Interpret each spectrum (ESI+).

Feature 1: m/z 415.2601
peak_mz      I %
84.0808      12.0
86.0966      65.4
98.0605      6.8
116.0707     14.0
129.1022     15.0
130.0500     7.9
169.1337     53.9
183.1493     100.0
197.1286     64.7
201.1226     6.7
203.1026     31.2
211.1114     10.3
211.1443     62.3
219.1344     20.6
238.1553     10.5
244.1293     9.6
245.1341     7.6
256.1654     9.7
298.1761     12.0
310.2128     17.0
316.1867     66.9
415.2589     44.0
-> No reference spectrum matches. No formula scored well. By mass alone: 169.1337 C9H17N2O+, 130.0500 C5H8NO3+, 129.1022 C6H13N2O+, 116.0707 C5H10NO2+, 98.0605 C5H8NO+, 86.0966 C5H12N+, 84.0808 C5H10N+. Possible markers: 86.0966 (leucine or isoleucine immonium). RT = 85 s

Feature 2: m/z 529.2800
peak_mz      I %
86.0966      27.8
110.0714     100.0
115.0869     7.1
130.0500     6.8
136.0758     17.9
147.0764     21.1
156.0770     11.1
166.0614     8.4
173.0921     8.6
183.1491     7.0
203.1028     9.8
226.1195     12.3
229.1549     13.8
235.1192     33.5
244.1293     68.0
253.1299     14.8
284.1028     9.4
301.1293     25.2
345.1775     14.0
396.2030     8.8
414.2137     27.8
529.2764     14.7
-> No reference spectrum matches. No formula scored well. By mass alone: 173.0921 C7H13N2O3+, 156.0770 C6H10N3O2+, 147.0764 C5H11N2O3+, 136.0758 C8H10NO+, 130.0500 C5H8NO3+, 115.0869 C5H11N2O+, 110.0714 C5H8N3+, 86.0966 C5H12N+. Possible markers: 136.0758 (tyrosine immonium), 110.0714 (histidine immonium), 86.0966 (leucine or isoleucine immonium). RT = 96 s

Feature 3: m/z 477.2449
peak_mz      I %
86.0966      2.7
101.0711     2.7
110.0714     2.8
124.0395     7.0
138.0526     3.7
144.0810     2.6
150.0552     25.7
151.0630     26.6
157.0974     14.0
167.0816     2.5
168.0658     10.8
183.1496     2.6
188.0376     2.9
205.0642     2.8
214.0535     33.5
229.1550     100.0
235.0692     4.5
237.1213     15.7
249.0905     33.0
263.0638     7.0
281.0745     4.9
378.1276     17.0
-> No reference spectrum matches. No formula scored well. By mass alone: 168.0658 C8H10NO3+, 157.0974 C7H13N2O2+, 124.0395 C6H6NO2+. RT = 97 s

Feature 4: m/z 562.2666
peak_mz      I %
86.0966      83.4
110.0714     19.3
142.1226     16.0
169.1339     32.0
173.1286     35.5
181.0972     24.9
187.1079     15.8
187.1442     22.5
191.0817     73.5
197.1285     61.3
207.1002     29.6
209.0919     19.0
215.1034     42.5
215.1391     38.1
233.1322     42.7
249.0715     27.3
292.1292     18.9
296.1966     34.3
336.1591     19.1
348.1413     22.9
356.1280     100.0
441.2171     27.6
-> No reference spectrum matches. Tentative formulas, best first: C30H36N5O6+, score 0.15. By mass alone: 173.1286 C8H17N2O2+, 169.1339 C9H17N2O+, 142.1226 C8H16NO+, 110.0714 C5H8N3+, 86.0966 C5H12N+. Possible markers: 110.0714 (histidine immonium), 86.0966 (leucine or isoleucine immonium). RT = 98 s

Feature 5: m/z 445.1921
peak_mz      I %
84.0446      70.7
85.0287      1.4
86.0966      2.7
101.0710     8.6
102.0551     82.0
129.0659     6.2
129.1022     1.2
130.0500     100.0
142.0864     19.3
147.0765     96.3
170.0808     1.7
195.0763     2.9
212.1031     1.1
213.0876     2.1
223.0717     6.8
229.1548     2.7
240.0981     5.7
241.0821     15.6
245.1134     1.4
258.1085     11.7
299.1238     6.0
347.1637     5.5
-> Reads as magnesium adduct ion (MgC16H36NO9Cl+). (p = 0.55). RT = 98 s

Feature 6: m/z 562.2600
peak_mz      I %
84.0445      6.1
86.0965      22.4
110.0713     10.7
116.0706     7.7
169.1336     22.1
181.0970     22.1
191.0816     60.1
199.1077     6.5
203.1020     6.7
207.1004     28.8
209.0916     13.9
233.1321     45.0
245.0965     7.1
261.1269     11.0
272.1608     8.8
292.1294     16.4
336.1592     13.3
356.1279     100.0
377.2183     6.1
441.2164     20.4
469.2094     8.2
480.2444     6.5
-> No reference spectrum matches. No formula scored well. By mass alone: 169.1336 C9H17N2O+, 116.0706 C5H10NO2+, 110.0713 C5H8N3+, 86.0965 C5H12N+, 84.0445 C4H6NO+. Possible markers: 86.0965 (leucine or isoleucine immonium). RT = 101 s

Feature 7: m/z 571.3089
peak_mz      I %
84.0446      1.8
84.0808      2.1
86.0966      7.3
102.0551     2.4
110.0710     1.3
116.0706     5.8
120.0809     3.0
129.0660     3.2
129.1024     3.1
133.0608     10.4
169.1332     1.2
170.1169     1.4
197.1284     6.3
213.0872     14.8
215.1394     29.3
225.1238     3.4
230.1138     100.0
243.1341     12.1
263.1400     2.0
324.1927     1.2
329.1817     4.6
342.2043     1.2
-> Tentatively CCC(C)C(NC(=O)C(N)CCC(=O)O)C(=O)NC(C(=O)N1CCCC1C(=O)NC(CC(N)=O)C(=O)O)C(C)C or a related isomer (C25H42N6O9, [M+H]+). Class: Polypeptides. (p = 0.53). RT = 106 s.
Chance of each structure for C25H42N6O9 [M+H]+: CCC(C)C(NC(=O)C(N)CCC(=O)O)C(=O)NC(C(=O)N1CCCC1C(=O)NC(CC(N)=O)C(=O)O)C(C)C: 28% | not listed: 72%
Peaks: m/z 243.1341 C11H19N2O4+ | m/z 230.1138 C9H16N3O4+ | m/z 215.1394 C10H19N2O3+ | m/z 213.0872 C9H13N2O4+ | m/z 197.1284 C10H17N2O2+ | m/z 133.0608 C4H9N2O3+ | m/z 116.0706 C5H10NO2+ | m/z 86.0966 C5H12N+

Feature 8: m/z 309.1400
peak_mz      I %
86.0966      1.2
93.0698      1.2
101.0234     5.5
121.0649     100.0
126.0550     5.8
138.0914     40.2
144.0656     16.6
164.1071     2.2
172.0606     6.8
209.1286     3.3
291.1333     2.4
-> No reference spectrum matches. Tentative formulas, best first: C10H21N4O7+, score 0.77. If right, neutral C10H20N4O7, [M+H]+. If C10H21N4O7+: fragment formulas: 172.0606 C7H10NO4+, 144.0656 C6H10NO3+, 138.0914 C8H12NO+, 126.0550 C6H8NO2+, 121.0649 C8H9O+, 101.0234 C4H5O3+. RT = 107 s

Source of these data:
Source: Bacillus cereus
MS platform: Q Exactive
Preparation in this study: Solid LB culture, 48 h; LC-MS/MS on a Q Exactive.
Run details: genotype: eps mutant; time: 48 h; medium: LB agar; strain: AH187
Title: Baccereus
